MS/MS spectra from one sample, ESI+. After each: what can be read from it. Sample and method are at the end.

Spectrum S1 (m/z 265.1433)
Dominant [> 70 %]:
107.0858 [C8H11+], 159.1168, 173.1322, 201.1274 [C14H17O+], 219.1377 [C14H19O2+], 250.1348
Major [30–70 %]:
81.0705 [C6H9+], 93.0702 [C7H9+], 95.0858 [C7H11+], 99.0444 [C5H7O2+], 105.0701 [C8H9+], 119.0859 [C9H11+], 121.1014, 131.0857, 133.1013, 135.1169, 145.1013, 147.0804, 147.1170, 157.1011, 175.1116 [C12H15O+], 177.1271 [C12H17O+], 185.1322 [C14H17+], 203.1424 [C14H19O+], 205.1220 [C13H17O2+], 235.1117, 247.1324 [C15H19O3+], 265.1432 [precursor]
Annotation?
Likely formula C15H20O4 ([M+H]+, ion C15H21O4+). Retention time: 4.1 min.

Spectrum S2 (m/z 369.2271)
Dominant [> 70 %]:
74.0970
Major [30–70 %]:
267.1740 [C19H23O+]
Minor [10–30 %]:
107.0859 [C8H11+], 151.0389 [C8H7O3+], 269.1893 [C19H25O+], 283.1687 [C19H23O2+], 287.1997, 311.1634, 313.1786, 315.1949 [C20H27O3+], 333.2061 [C20H29O4+], 369.2227
Trace [≤ 10 %]:
57.0705 [C4H9+], 81.0705 [C6H9+], 93.0704 [C7H9+], 95.0859 [C7H11+], 105.0704 [C8H9+], 109.1016 [C8H13+], 119.0856 [C9H11+], 121.1014, 133.1012, 145.1012, 147.0804, 149.0960, 159.1167, 161.0960 [C11H13O+], 175.1113 [C12H15O+], 265.1568
Which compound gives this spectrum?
Likely formula C20H32O6 ([M+H]+, ion C20H33O6+). Another ion of the same compound would help confirm this. Retention time: 4.2 min.

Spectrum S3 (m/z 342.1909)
Dominant [> 70 %]:
74.0970
Major [30–70 %]:
167.1065 [C10H15O2+]
Minor [10–30 %]:
85.0653 [C5H9O+], 107.0858 [C8H11+], 137.0595 [C8H9O2+], 145.1010, 261.1482 [C16H21O3+], 281.1531, 285.1113, 299.1635, 307.1554
Trace [≤ 10 %]:
57.0706 [C4H9+], 81.0705 [C6H9+], 93.0704 [C7H9+], 95.0858 [C7H11+], 119.0856 [C9H11+], 121.1014, 157.1012, 159.0804 [C11H11O+], 183.1165 [C14H15+], 185.0960 [C13H13O+], 187.1123 [C13H15O+], 197.1321 [C15H17+], 215.1428 [C15H19O+], 225.1270 [C16H17O+], 243.1373 [C16H19O2+], 283.1670, 327.1589
Which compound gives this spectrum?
Tentative composition C17H28NO6+. Retention time: 4.1 min.

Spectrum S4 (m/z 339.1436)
Dominant [> 70 %]:
74.0970
Major [30–70 %]:
151.0388 [C8H7O3+]
Minor [10–30 %]:
57.0705 [C4H9+], 137.0597 [C8H9O2+], 215.1065 [C14H15O2+], 229.1220 [C15H17O2+], 231.1379 [C15H19O2+], 247.1328 [C15H19O3+], 303.1226 [C17H19O5+], 323.1507
Trace [≤ 10 %]:
81.0705 [C6H9+], 93.0702 [C7H9+], 95.0858 [C7H11+], 105.0701 [C8H9+], 107.0858 [C8H11+], 119.0858 [C9H11+], 121.1014, 145.1013, 153.0908 [C9H13O2+], 173.1323, 187.0755 [C12H11O2+], 187.1122 [C13H15O+], 201.1273 [C14H17O+], 215.0336, 217.1228 [C14H17O2+], 261.1475, 275.1268, 277.1456
Annotation?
Likely formula C17H22O7 ([M+H]+, ion C17H23O7+). Retention time: 4.3 min.

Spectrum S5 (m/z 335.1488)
Dominant [> 70 %]:
74.0970
Major [30–70 %]:
107.0859 [C8H11+]
Minor [10–30 %]:
55.0185 [C3H3O+], 81.0703 [C6H9+], 93.0703 [C7H9+], 95.0859 [C7H11+], 105.0701 [C8H9+], 109.1015 [C8H13+], 119.0856 [C9H11+], 121.1010, 123.0804 [C8H11O+], 133.1011, 135.0805 [C9H11O+], 145.1012, 149.0961, 157.1012, 159.1168, 167.1066 [C10H15O2+], 171.1168, 173.1326, 215.1067 [C14H15O2+], 229.1221 [C15H17O2+], 231.1376 [C15H19O2+], 253.1215, 271.1319, 271.1683, 299.1266, 335.1448
Annotation?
Tentative composition C18H23O6+. The call may need more than this one scan. Retention time: 4.1 min.

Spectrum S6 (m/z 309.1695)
Dominant [> 70 %]:
74.0970, 245.1536 [C16H21O2+]
Major [30–70 %]:
81.0704 [C6H9+], 93.0703 [C7H9+], 95.0859 [C7H11+], 107.0858 [C8H11+], 145.1013, 159.0804 [C11H11O+], 227.1429 [C16H19O+], 231.1377 [C15H19O2+], 265.1590
Minor [10–30 %]:
69.0705 [C5H9+], 105.0703 [C8H9+], 109.0653 [C7H9O+], 109.1014 [C8H13+], 111.0807 [C7H11O+], 119.0856 [C9H11+], 121.1016, 123.0805 [C8H11O+], 131.0855, 137.0596 [C8H9O2+], 147.1170, 157.1011, 159.1168, 171.1166, 185.1326 [C14H17+], 187.1121 [C13H15O+], 293.1379 [C16H21O5+]
Identity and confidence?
Likely formula C17H24O5 ([M+H]+, ion C17H25O5+). Retention time: 4.2 min.

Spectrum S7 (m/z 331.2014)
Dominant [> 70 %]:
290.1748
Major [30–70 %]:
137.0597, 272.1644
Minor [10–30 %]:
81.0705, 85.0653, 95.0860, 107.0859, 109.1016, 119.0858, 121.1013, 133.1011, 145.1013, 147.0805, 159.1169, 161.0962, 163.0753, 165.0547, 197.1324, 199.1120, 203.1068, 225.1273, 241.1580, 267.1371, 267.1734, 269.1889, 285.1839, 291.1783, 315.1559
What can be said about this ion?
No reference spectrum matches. Ranked ion formulas (unconfirmed): C19H27N2O3+, score 0.43. Low-mass fragments fit 137.0597 C8H9O2+, 119.0858 C9H11+, 109.1016 C8H13+, 107.0859 C8H11+, 95.0860 C7H11+, 85.0653 C5H9O+. Retention time: 4.1 min.

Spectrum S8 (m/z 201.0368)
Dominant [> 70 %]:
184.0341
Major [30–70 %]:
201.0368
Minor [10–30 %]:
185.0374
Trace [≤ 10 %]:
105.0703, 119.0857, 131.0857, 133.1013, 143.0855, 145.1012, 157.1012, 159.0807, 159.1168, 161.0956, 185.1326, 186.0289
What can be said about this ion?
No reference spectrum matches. Ranked ion formulas (unconfirmed): C12H9OS+, score 0.66. Retention time: 4.2 min.

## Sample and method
Source given for the study: environmental samples
Instrument: Q Exactive HF
Preparation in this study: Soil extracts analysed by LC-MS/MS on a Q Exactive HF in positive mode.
Run details: setting: forest; method: positive mode LC-MS/MS, Q Exactive HF; material: forest soil
Title: Tuebingen Forest Soil Meta-Metabolome
Keywords: Soil, Meta-Metabolome
